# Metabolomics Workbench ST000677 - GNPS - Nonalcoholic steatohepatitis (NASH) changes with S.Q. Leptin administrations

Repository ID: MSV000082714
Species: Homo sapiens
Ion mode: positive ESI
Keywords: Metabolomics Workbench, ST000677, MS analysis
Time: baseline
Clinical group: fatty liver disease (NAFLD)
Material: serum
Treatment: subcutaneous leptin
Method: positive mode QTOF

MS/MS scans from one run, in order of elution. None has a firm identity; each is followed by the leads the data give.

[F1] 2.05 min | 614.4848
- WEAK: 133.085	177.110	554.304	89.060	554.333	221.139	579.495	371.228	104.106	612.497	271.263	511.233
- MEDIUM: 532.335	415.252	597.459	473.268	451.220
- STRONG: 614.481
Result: Precursor loses NH3 to 597.459. C31H68NO10+; most likely C31H64O10 as [M+NH4]+. No structure assigned.

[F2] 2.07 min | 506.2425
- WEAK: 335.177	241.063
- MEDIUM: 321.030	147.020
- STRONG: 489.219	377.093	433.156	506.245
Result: C23H42NO7P2+; most likely C23H38O7P2 as [M+NH4]+. No structure assigned. Confidence 0.81.
Ranked candidates for C23H38O7P2 [M+NH4]+: CC(C)(C)c1cc(C(C)(C)C)c(OP2OCC3(CO2)COP(=O)(O)OC3)c(C(C)(C)C)c1 (in silico) 0.18; not listed 0.82

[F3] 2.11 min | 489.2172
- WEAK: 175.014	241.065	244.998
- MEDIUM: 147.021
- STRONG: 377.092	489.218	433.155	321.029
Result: Best ion formula, uncertain: C23H39O7P2+. This ion alone may not settle the call. Confidence 0.79.

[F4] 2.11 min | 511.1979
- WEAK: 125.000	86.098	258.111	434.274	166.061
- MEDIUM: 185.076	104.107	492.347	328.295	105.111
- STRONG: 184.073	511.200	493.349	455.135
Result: Precursor loses C4H8 to 455.135. By mass alone: 104.107 C5H14NO+. Possible markers: 104.107 (choline). Formula: undetermined. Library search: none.

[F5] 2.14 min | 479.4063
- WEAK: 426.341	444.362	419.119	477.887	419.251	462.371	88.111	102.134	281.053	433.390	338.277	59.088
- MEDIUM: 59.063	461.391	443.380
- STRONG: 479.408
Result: Ion formula C25H55N2O6+; adduct and structure open. This ion alone may not settle the call.

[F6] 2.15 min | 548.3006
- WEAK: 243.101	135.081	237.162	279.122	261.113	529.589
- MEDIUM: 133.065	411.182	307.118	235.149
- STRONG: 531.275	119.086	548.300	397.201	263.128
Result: Precursor loses NH3 to 531.275. C33H42NO6+; most likely C33H38O6 as [M+NH4]+. No structure assigned. Confidence 0.90.

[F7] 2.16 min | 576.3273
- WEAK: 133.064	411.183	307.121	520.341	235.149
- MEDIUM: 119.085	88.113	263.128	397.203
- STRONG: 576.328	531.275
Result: By mass alone: 119.085 C9H11+, 88.113 C5H14N+. Formula: undetermined. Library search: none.

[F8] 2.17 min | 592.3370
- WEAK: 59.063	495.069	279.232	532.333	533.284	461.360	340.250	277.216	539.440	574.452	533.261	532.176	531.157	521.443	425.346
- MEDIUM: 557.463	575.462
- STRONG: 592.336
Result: Precursor loses C3H9N to 533.261. Formula: undetermined. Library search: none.

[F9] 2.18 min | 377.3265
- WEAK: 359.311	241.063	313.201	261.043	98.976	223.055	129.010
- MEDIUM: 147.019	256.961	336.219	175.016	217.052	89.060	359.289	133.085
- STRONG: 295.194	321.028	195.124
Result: Best ion formula, uncertain: C21H45O5+. This scan alone may not settle the call.

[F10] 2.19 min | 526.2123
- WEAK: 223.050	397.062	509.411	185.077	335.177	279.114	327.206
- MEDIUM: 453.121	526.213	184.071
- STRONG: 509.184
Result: Precursor loses NH3 to 509.184. Formula: undetermined. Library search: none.

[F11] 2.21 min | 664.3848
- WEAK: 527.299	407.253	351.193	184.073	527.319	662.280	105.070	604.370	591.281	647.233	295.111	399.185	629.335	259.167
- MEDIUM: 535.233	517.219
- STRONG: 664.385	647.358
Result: Precursor loses NH3 to 647.358. Best ion formula, uncertain: C40H50N5O4+. This scan alone may not settle the call. Confidence 0.72.

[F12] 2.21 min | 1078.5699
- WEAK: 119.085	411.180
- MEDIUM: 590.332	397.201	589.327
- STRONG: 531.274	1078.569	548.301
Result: Best ion formula, uncertain: C66H80NO12+. This ion alone may not settle the call. Much of the strong signal is not assigned to this ion.

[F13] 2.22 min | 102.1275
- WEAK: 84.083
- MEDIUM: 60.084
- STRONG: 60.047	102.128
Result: Best ion formula, uncertain: C6H16N+.

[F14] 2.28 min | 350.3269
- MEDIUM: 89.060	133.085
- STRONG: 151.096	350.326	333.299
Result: Precursor loses NH3 to 333.299. [M+NH4]+ of C19H40O4; a weak lead is 2-[2-(2-tridecoxyethoxy)ethoxy]ethanol, CCCCCCCCCCCCCOCCOCCOCCO or something close to it. Likely class: Organooxygen compounds. Confidence 0.51.
Ranked candidates for C19H40O4 [M+NH4]+: 2-[2-(2-tridecoxyethoxy)ethoxy]ethanol, CCCCCCCCCCCCCOCCOCCOCCO 0.51; not listed 0.49

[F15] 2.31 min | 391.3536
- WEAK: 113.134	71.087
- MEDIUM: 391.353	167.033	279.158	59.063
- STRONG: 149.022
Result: Ion formula C21H47N2O4+; adduct and structure open. This ion alone may not settle the call.
